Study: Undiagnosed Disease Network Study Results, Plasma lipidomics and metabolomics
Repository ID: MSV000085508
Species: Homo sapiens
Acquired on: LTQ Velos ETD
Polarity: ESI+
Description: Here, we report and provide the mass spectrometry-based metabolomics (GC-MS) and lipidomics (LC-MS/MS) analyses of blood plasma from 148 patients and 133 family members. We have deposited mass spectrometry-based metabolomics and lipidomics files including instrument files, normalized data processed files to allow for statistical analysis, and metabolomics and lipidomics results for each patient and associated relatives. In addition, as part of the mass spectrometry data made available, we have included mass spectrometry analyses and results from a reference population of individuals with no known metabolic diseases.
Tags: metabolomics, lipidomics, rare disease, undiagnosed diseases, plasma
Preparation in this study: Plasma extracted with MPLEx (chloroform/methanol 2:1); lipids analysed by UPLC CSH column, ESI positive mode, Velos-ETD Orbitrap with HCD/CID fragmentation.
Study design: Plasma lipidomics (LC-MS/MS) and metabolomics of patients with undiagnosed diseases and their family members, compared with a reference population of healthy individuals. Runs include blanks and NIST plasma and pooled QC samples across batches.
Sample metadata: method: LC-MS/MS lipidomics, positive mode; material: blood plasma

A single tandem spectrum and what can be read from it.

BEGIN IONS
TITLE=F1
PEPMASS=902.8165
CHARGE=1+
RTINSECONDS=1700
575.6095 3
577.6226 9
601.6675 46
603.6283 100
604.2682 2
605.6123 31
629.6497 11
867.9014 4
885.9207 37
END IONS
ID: Best ion formula, uncertain: C57H108NO6+.
